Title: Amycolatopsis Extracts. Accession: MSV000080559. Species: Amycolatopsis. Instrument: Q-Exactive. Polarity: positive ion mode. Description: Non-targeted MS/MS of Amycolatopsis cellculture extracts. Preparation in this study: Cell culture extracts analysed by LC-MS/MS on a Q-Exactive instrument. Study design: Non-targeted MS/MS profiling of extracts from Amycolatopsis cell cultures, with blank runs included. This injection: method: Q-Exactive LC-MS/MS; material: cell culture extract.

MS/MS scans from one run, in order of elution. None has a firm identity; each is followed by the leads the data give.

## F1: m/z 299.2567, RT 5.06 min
strong, >40%	81.0701 [C6H9+],83.0857 [C6H11+],95.0856 [C7H11+],97.1013 [C7H13+],109.1013 [C8H13+],123.1169 [C9H15+],141.1274 [C9H17O+],155.1432 [C10H19O+],245.2264 [C18H29+],253.1950
Annotation?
C18H35O3+; most likely C18H34O3 as [M+H]+. No structure assigned. Confidence 0.81.
Structure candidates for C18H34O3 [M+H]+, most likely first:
FA 18:1+1O, CCCCCCCCC1OC1CCCCCCCC(=O)O (31%)
10-Oxooctadecanoic acid, CCCCCCCCC(=O)CCCCCCCCC(=O)O (5%)
12-Oxooctadecanoic acid, CCCCCCC(=O)CCCCCCCCCCC(=O)O (4%)
something else (60%)

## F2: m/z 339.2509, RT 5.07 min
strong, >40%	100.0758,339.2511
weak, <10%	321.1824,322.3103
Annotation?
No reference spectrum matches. No confident formula.

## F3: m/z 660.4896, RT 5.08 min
strong, >40%	89.0599 [C4H9O2+],133.0860 [C6H13O3+]
medium, 10-40%	85.1014 [C6H13+],87.0443 [C4H7O2+],117.0911 [C6H13O2+],177.1123 [C8H17O4+]
weak, <10%	83.0857 [C6H11+],273.2424 [C16H33O3+],643.4639 [C32H67O12+],660.4931 [C32H70NO12+ precursor]
Best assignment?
[M+NH4]+ of C32H66O12; a weak lead is CCCCCCCCCCOCCOCCOCCOCCOCCOCCOCCOCCOCCOCCOCCO or something close to it. Confidence 0.59.
Structure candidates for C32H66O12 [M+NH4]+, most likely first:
CCCCCCCCCCOCCOCCOCCOCCOCCOCCOCCOCCOCCOCCOCCO (59%)
something else (41%)
